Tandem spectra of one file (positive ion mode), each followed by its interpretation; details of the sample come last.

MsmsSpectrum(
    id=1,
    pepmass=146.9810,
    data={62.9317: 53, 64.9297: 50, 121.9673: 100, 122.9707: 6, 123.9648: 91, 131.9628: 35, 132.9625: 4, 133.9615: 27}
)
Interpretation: Reads as inorganic or metal-containing ion. Eluted at 715 s.

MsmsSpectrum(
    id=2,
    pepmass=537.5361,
    data={281.2953: (17, "C18H37N2+"), 282.2804: (100, "C18H36NO+"), 283.2853: 20, 284.2859: 2, 299.3069: (21, "C18H39N2O+"), 300.3074: 5, 537.5303: 5}
)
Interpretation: [M+H]+ of C34H68N2O2; a weak lead is N-[2-(hexadecanoylamino)ethyl]hexadecanamide, CCCCCCCCCCCCCCCC(=O)NCCNC(=O)CCCCCCCCCCCCCCC or something close to it. Likely class: Fatty Acyls. Eluted at 716 s.
Structure candidates for C34H68N2O2 [M+H]+, most likely first: N-[2-(hexadecanoylamino)ethyl]hexadecanamide, CCCCCCCCCCCCCCCC(=O)NCCNC(=O)CCCCCCCCCCCCCCC (68%); something else (32%)

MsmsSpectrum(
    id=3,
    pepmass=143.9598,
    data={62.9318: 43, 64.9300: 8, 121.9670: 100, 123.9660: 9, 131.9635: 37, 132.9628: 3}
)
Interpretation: Reads as inorganic or metal-containing ion. Eluted at 717 s.

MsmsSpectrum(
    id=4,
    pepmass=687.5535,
    data={383.3158: 15, 384.3225: 4, 405.2985: (7, "C23H42NaO4+"), 459.3446: 4, 465.3871: 3, 494.4335: 5, 685.4390: 6, 687.5546: (100, "C41H76NaO6+ (precursor)")}
)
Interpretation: Likely formula C41H76O6 ([M+Na]+, ion C41H76NaO6+). Likely class: Glycerolipids. Eluted at 732 s.

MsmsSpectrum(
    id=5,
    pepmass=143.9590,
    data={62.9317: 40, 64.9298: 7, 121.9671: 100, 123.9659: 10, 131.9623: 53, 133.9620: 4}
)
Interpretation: Reads as inorganic or metal-containing ion. Eluted at 753 s.

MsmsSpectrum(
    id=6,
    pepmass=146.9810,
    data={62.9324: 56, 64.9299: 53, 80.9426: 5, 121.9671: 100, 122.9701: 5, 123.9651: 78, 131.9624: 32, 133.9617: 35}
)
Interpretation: Reads as inorganic or metal-containing ion. Eluted at 777 s.

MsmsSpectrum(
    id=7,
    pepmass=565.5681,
    data={226.9575: 2, 281.2935: 14, 282.2805: (91, "C18H36NO+"), 283.2821: 18, 284.2850: 2, 299.3075: (26, "C18H39N2O+"), 300.3116: 2, 309.3283: (14, "C20H41N2+"), 310.3110: (100, "C20H40NO+"), 311.3124: 20, 327.3386: (21, "C20H43N2O+"), 328.3435: 6, 565.5652: (8, "C36H73N2O2+ (precursor)")}
)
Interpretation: [M+H]+ of C36H72N2O2; a weak lead is N-[2-(hexadecanoylamino)ethyl]octadecanamide, CCCCCCCCCCCCCCCCCC(=O)NCCNC(=O)CCCCCCCCCCCCCCC or something close to it. Likely class: Fatty Acyls. Eluted at 786 s.
Structure candidates for C36H72N2O2 [M+H]+, most likely first: N-[2-(hexadecanoylamino)ethyl]octadecanamide, CCCCCCCCCCCCCCCCCC(=O)NCCNC(=O)CCCCCCCCCCCCCCC (64%); something else (36%)

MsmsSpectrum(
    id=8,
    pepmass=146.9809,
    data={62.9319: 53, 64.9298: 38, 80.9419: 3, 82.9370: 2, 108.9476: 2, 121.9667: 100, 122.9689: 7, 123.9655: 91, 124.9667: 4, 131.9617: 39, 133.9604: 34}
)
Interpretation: Reads as inorganic or metal-containing ion. Eluted at 789 s.

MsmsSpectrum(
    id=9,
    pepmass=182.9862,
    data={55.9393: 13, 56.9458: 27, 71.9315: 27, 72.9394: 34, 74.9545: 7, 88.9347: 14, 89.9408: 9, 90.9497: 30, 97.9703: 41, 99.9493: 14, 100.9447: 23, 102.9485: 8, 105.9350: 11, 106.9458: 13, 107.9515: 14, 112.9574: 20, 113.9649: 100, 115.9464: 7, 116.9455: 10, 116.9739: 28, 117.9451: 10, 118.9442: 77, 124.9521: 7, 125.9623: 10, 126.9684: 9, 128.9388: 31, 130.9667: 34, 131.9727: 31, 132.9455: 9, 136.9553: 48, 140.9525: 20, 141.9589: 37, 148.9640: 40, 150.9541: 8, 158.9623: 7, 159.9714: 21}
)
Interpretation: Reads as inorganic or metal-containing ion. Eluted at 802 s.

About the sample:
Source given for the study: food metagenome
Instrument: maXis
Study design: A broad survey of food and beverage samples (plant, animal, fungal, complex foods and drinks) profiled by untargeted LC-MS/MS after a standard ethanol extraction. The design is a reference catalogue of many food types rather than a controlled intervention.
Food category: food_source_plant
Extract: ethanol-water (9:1)
Setting: liquid
Material: Peanut_sauce
Method: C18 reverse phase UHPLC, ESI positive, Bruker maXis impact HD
Study: GFOP - Food - Beverage - Data set 1
Tags: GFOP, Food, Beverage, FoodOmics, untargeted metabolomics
